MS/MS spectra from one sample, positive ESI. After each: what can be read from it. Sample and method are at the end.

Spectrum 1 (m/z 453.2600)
57.0339:5% (C3H5O+);
57.0704:24% (C4H9+);
67.0546:8% (C5H7+);
69.0702:13% (C5H9+);
71.0858:23% (C5H11+);
81.0701:19% (C6H9+);
83.0857:11% (C6H11+);
85.1013:12% (C6H13+);
93.0699:7% (C7H9+);
95.0856:25% (C7H11+);
97.1012:6% (C7H13+);
98.9841:14% (H4O4P+);
107.0855:10% (C8H11+);
109.1012:21% (C8H13+);
119.0857:7% (C9H11+);
121.1012:10% (C9H13+);
123.1169:9% (C9H15+);
128.0320:6%;
133.1012:6% (C10H13+);
135.1168:5% (C10H15+);
137.0000:4% (C3H6O4P+);
145.1011:5% (C11H13+);
147.1167:6% (C11H15+);
149.0963:9% (C10H13O+);
149.1327:4% (C11H17+);
155.0104:58% (C3H8O5P+);
159.1173:5% (C12H15+);
165.0912:9% (C10H13O2+);
225.2211:5% (C15H29O+);
299.2574:100% (C18H35O3+);
300.2609:22%;
313.2732:12% (C19H37O3+);
366.2616:5%;
399.3221:5%;
435.2448:9%;
447.3481:5%
Identity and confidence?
Tentative composition C21H42O8P+. Class: Glycerophospholipids. tR 5.2 min.

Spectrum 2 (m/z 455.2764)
57.0340:5% (C3H5O+);
57.0704:5% (C4H9+);
69.0702:7% (C5H9+);
71.0859:4% (C5H11+);
83.0857:7% (C6H11+);
95.0856:4% (C7H11+);
97.1013:7% (C7H13+);
98.9842:39% (H4O4P+);
155.0104:100% (C3H8O5P+);
173.0211:15% (C3H10O6P+);
229.0473:15% (C6H14O7P+)
Which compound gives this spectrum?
A weak lead: LPG O-15:1, C21H43O8P, [M+H]+. tR 5.2 min.

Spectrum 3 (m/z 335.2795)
57.0704:24% (C4H9+);
71.0859:28% (C5H11+);
73.0651:5% (C4H9O+);
81.0701:8% (C6H9+);
83.0857:6% (C6H11+);
85.1014:25% (C6H13+);
89.0598:100%;
90.0629:5%;
95.0855:7% (C7H11+);
107.0703:6% (C4H11O3+);
107.0856:6% (C8H11+);
109.1013:6% (C8H13+);
121.1012:4% (C9H13+);
133.0860:33%;
135.1166:5% (C10H15+);
151.0967:7% (C6H15O4+);
177.1121:6%;
185.1324:8%;
195.1227:21% (C8H19O5+);
203.1796:7% (C15H23+);
253.1950:4%;
271.2056:9%;
273.2208:8%;
301.2169:4%;
335.2784:5% (C18H39O5+ (precursor))
What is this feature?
[M+H]+ of C18H38O5; a weak lead is 2-[2-[2-(2-decoxyethoxy)ethoxy]ethoxy]ethanol, CCCCCCCCCCOCCOCCOCCOCCO or something close to it. Class: Organooxygen compounds. tR 5.2 min.
Candidates for C18H38O5 [M+H]+, with the chance of each: 2-[2-[2-(2-decoxyethoxy)ethoxy]ethoxy]ethanol, CCCCCCCCCCOCCOCCOCCOCCO, p=0.66; something else, p=0.34

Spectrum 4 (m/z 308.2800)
55.0548:18% (C4H7+);
57.0704:36% (C4H9+);
67.0546:37% (C5H7+);
69.0703:38% (C5H9+);
71.0859:70% (C5H11+);
79.0544:20% (C6H7+);
81.0701:58% (C6H9+);
83.0858:26% (C6H11+);
85.1014:28% (C6H13+);
89.0598:100%;
93.0700:40% (C7H9+);
95.0491:14% (C6H7O+);
95.0857:65% (C7H11+);
97.0648:16% (C6H9O+);
97.1012:26% (C7H13+);
99.0804:32% (C6H11O+);
105.0699:19% (C8H9+);
107.0856:39% (C8H11+);
109.1013:52% (C8H13+);
111.0440:19%;
119.0856:20% (C9H11+);
121.1012:36% (C9H13+);
123.1168:23% (C9H15+);
125.0963:17% (C8H13O+);
133.0860:22%;
133.1012:20% (C10H13+);
135.1169:30% (C10H15+);
145.1012:20%;
147.1171:28% (C11H15+);
149.1323:21% (C11H17+);
151.0966:63% (C6H15O4+);
151.1115:23% (C10H15O+);
161.1326:27% (C12H17+);
163.1481:14% (C12H19+);
277.2162:44%;
291.2534:15% (C16H35O4+ (NH3 lost))
Annotation?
C16H38NO4+; most likely C16H34O4 as [M+NH4]+. No structure assigned. Class: Organooxygen compounds. A better scan would help confirm this. tR 5.2 min.
Candidates for C16H34O4 [M+NH4]+, with the chance of each: 2-[2-(2-decoxyethoxy)ethoxy]ethanol, CCCCCCCCCCOCCOCCOCCO, p=0.31; 2-[2-[2-(7-methylnonoxy)ethoxy]ethoxy]ethanol, CCC(C)CCCCCCOCCOCCOCCO, p=0.03; 2-[2-[2-(8-methylnonoxy)ethoxy]ethoxy]ethanol, CC(C)CCCCCCCOCCOCCOCCO, p=0.03; something else, p=0.63

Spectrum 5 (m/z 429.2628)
57.0704:15% (C4H9+);
59.0610:16%;
67.0546:18% (C5H7+);
69.0703:27% (C5H9+);
81.0701:48% (C6H9+);
83.0857:26% (C6H11+);
93.0700:29% (C7H9+);
95.0856:64% (C7H11+);
97.1011:14% (C7H13+);
101.0712:15%;
105.0700:16% (C8H9+);
107.0856:30% (C8H11+);
109.1013:45% (C8H13+);
119.0857:20% (C9H11+);
121.1012:37% (C9H13+);
123.1167:30% (C9H15+);
133.1010:29% (C10H13+);
135.1171:29% (C10H15+);
145.1010:13% (C11H13+);
147.1168:28% (C11H15+);
149.0962:100% (C10H13O+);
149.1328:21% (C11H17+);
150.0999:27%;
151.0760:23% (C9H11O2+);
159.1171:17% (C12H15+);
161.0963:38% (C11H13O+);
161.1325:21% (C12H17+);
175.1121:21% (C12H15O+);
175.1480:14% (C13H19+);
187.1482:13% (C14H19+);
189.1277:59% (C13H17O+);
189.1634:14% (C14H21+);
190.1306:14%;
191.1066:15% (C12H15O2+);
215.1794:13% (C16H23+);
411.3695:37%
Which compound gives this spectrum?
Tentative composition C26H37O5+. May be an in-source fragment. tR 5.2 min.

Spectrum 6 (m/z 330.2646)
55.0548:13% (C4H7+);
57.0704:32% (C4H9+);
67.0546:26% (C5H7+);
69.0703:28% (C5H9+);
71.0859:29% (C5H11+);
76.0396:69% (C2H6NO2+);
81.0701:56% (C6H9+);
83.0857:33% (C6H11+);
85.1012:16% (C6H13+);
93.0700:23% (C7H9+);
95.0856:71% (C7H11+);
97.1012:26% (C7H13+);
107.0855:23% (C8H11+);
109.1012:41% (C8H13+);
119.0855:13% (C9H11+);
121.1012:35% (C9H13+);
123.1169:23% (C9H15+);
133.1012:15% (C10H13+);
135.1169:28% (C10H15+);
145.1007:10% (C11H13+);
147.1170:16% (C11H15+);
149.0962:11% (C10H13O+);
149.1326:22% (C11H17+);
161.1323:11% (C12H17+);
163.1483:12% (C12H19+);
175.1483:11% (C13H19+);
203.1067:100%;
215.1075:11%;
229.1215:12%;
243.1380:20%;
279.2322:10%;
281.2106:10% (C17H29O3+ (CH7NO lost));
285.1852:14%;
312.2521:11% (C18H34NO3+ (H2O lost));
312.2892:13%;
313.2745:16%
What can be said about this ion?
C18H36NO4+; most likely C18H35NO4 as [M+H]+. No structure assigned. tR 5.3 min.

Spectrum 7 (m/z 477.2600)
57.0704:10% (C4H9+);
58.0657:11%;
67.0546:9% (C5H7+);
69.0703:18% (C5H9+);
71.0860:10% (C5H11+);
76.0760:88%;
77.0792:12%;
81.0701:27% (C6H9+);
83.0857:8% (C6H11+);
93.0701:14% (C7H9+);
95.0856:26% (C7H11+);
107.0855:15% (C8H11+);
109.1013:29% (C8H13+);
119.0855:12% (C9H11+);
121.1013:21% (C9H13+);
123.1169:16% (C9H15+);
133.1010:8% (C10H13+);
135.1168:13% (C10H15+);
136.0758:100%;
137.0793:41%;
147.1169:10% (C11H15+);
149.0962:35% (C10H13O+);
149.1330:12% (C11H17+);
159.1166:9% (C12H15+);
161.1332:10% (C12H17+);
165.0912:72% (C10H13O2+);
176.9924:31% (C3H7NaO5P+);
179.0703:27% (C10H11O3+);
195.0033:12% (C3H9NaO6P+);
203.1069:9% (C13H15O2+);
205.1221:12% (C13H17O2+);
251.0294:23% (C6H13NaO7P+);
415.2836:9%;
441.3404:13%;
458.3455:12%;
477.2599:32% (C21H43NaO8P+ (precursor))
Best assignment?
C21H43NaO8P+; most likely C21H43O8P as [M+Na]+. No structure assigned. Another ion of the same compound would help confirm this. tR 5.3 min.

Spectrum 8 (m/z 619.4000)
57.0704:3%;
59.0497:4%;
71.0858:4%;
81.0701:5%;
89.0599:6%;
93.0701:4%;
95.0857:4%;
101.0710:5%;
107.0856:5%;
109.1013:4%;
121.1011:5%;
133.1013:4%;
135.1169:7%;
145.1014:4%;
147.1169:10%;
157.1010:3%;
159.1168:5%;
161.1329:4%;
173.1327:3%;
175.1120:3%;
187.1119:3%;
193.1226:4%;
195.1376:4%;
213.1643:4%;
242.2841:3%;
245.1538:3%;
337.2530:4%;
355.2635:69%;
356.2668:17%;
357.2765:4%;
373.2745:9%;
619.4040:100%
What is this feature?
Tentative composition C30H60NaO11+. Another ion of the same compound would help confirm this. tR 5.3 min.

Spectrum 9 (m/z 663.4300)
59.0498:8% (C3H7O+);
81.0701:15% (C6H9+);
89.0598:13% (C4H9O2+);
95.0856:20% (C7H11+);
107.0856:14% (C8H11+);
109.1012:13% (C8H13+);
119.0858:12% (C9H11+);
121.1013:10% (C9H13+);
123.1167:10% (C9H15+);
133.1009:13% (C10H13+);
135.0805:9% (C9H11O+);
135.1172:12% (C10H15+);
145.1013:10% (C11H13+);
149.0966:11% (C10H13O+);
173.1325:12% (C13H17+);
180.1023:12%;
187.1118:49% (C13H15O+);
211.1481:11% (C16H19+);
251.1791:10% (C19H23+);
253.1952:14% (C19H25+);
267.1742:10% (C19H23O+);
269.1899:17% (C19H25O+);
271.2053:10%;
289.1428:12%;
289.1781:8%;
293.2107:12%;
299.2000:12%;
301.2163:9% (C20H29O2+);
313.1791:16%;
315.1956:52% (C20H27O3+);
317.2091:22%;
331.1909:20% (C20H27O4+);
333.2054:11%;
349.1994:25%;
355.2640:26% (C24H35O2+);
663.4330:100% (C32H64NaO12+ (precursor))
Which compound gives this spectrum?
[M+Na]+ of C32H64O12; a weak lead is CCCCCCCCCCCC(=O)OCCOCCOCCOCCOCCOCCOCCOCCOCCOCCO or something close to it. Class: Fatty Acyls. Another ion of the same compound would help confirm this. tR 5.3 min.

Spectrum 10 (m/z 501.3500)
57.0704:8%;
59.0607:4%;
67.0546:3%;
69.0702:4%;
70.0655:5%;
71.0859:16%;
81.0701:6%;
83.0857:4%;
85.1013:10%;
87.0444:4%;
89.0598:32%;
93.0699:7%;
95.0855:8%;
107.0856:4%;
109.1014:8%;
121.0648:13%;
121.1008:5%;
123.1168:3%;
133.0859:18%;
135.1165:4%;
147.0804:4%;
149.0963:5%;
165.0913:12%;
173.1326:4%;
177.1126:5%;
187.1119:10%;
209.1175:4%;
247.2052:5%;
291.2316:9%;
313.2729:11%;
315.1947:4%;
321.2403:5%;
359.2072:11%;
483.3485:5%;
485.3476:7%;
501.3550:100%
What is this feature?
By mass alone: 173.1326 C13H17+, 135.1165 C10H15+, 123.1168 C9H15+, 121.1008 C9H13+, 109.1014 C8H13+, 107.0856 C8H11+, 95.0855 C7H11+, 93.0699 C7H9+, 89.0598 C4H9O2+, 87.0444 C4H7O2+, 85.1013 C6H13+, 83.0857 C6H11+, 81.0701 C6H9+, 71.0859 C5H11+, 70.0655 C4H8N+, 69.0702 C5H9+, 67.0546 C5H7+, 59.0607 C2H7N2+, 57.0704 C4H9+. No confident formula. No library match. tR 5.4 min.

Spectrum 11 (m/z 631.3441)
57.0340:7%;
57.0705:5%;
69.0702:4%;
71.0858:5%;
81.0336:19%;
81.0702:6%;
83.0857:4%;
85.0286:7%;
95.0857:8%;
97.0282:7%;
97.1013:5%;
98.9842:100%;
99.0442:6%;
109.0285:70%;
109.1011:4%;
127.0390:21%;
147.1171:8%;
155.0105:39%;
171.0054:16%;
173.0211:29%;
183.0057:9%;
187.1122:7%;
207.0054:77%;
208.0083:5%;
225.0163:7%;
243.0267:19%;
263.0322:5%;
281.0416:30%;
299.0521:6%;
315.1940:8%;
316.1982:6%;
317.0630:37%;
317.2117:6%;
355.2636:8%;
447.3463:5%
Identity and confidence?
By mass alone: 147.1171 C11H15+, 95.0857 C7H11+, 85.0286 C4H5O2+, 81.0702 C6H9+, 57.0340 C3H5O+. Formula candidates: C28H56O13P+ (97% of fragment height); C33H52NaO10+ (100% of fragment height). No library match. tR 5.4 min.

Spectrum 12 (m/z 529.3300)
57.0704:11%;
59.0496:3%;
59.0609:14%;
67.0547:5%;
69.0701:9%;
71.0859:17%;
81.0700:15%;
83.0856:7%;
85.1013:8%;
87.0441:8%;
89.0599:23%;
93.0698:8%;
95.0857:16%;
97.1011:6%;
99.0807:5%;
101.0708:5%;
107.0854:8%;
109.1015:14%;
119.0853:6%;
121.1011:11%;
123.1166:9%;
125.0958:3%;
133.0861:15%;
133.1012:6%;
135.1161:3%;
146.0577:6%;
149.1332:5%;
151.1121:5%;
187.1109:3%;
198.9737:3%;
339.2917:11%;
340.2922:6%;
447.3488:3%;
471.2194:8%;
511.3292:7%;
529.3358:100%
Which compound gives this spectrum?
By mass alone: 149.1332 C11H17+, 133.1012 C10H13+, 123.1166 C9H15+, 121.1011 C9H13+, 119.0853 C9H11+, 109.1015 C8H13+, 107.0854 C8H11+, 101.0708 C4H9N2O+, 97.1011 C7H13+, 95.0857 C7H11+, 93.0698 C7H9+, 89.0599 C4H9O2+, 87.0441 C4H7O2+, 85.1013 C6H13+, 83.0856 C6H11+, 81.0700 C6H9+, 71.0859 C5H11+, 69.0701 C5H9+, 67.0547 C5H7+, 59.0609 C2H7N2+, 59.0496 C3H7O+, 57.0704 C4H9+. Formula candidates: C27H49N2O6S+ (92% of fragment height). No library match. tR 5.4 min.

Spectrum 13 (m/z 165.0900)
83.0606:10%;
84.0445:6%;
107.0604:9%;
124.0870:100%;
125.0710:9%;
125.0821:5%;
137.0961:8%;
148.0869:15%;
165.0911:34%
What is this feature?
Ion formula C10H13O2+; adduct and structure open. A better scan would help confirm this. tR 5.4 min.

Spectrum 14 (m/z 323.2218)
55.0548:17% (C4H7+);
57.0704:16% (C4H9+);
67.0546:20% (C5H7+);
69.0702:19% (C5H9+);
71.0859:17% (C5H11+);
79.0544:13% (C6H7+);
81.0701:33% (C6H9+);
83.0857:24% (C6H11+);
93.0699:17% (C7H9+);
95.0857:34% (C7H11+);
97.1013:18% (C7H13+);
107.0857:22% (C8H11+);
109.1014:20% (C8H13+);
111.0264:100%;
119.0856:10% (C9H11+);
123.0804:17% (C8H11O+);
125.0961:15% (C8H13O+);
135.0803:11% (C9H11O+);
153.0910:10% (C9H13O2+);
165.0912:41% (C10H13O2+);
167.0892:18%;
171.1025:16% (C9H15O3+);
177.0731:11%;
179.0890:17%;
181.1048:14%;
193.1043:11%;
193.1224:22% (C12H17O2+);
203.0891:26%;
203.1276:11% (C10H19O4+);
221.0994:13%;
245.1905:14% (C17H25O+ (C2H6O3 lost));
253.1258:14%;
291.1739:22%;
291.1955:49% (C18H27O3+ (CH4O lost));
292.1989:11%;
306.2424:12%
Which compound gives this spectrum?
Tentative composition C19H31O4+. tR 5.5 min.

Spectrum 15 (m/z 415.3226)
57.0704:11% (C4H9+);
69.0703:20% (C5H9+);
71.0859:10% (C5H11+);
81.0701:32% (C6H9+);
83.0857:17% (C6H11+);
93.0701:15% (C7H9+);
95.0856:30% (C7H11+);
97.1013:10% (C7H13+);
107.0856:15% (C8H11+);
109.1013:19% (C8H13+);
119.0857:15% (C9H11+);
121.1012:13% (C9H13+);
123.1169:12% (C9H15+);
125.0597:8% (C7H9O2+);
133.1012:12% (C10H13+);
135.0802:9% (C9H11O+);
135.1169:11% (C10H15+);
145.1012:12% (C11H13+);
147.1170:8% (C11H15+);
149.0963:13% (C10H13O+);
149.1329:9% (C11H17+);
151.0755:25% (C9H11O2+);
152.0787:12%;
163.0757:9% (C10H11O2+);
164.0834:14% (C10H12O2+•);
165.0912:100% (C10H13O2+);
166.0945:8%;
177.0910:11% (C11H13O2+);
191.1067:14% (C12H15O2+);
203.1067:12% (C13H15O2+);
205.1225:25% (C13H17O2+);
289.2162:18% (C19H29O2+);
317.2473:14% (C21H33O2+ (C6H10O lost));
355.2997:8% (C25H39O+ (C2H4O2 lost));
397.3120:22% (C27H41O2+ (H2O lost));
415.3215:96% (C27H43O3+ (precursor))
Identity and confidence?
Ion formula C27H43O3+; adduct and structure open. A better scan would help confirm this. tR 5.5 min.

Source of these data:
Species: Rattus norvegicus
MS platform: Q Exactive
Material: feces
Study: ONR RatStudy
Keywords: Sleep Deprivation
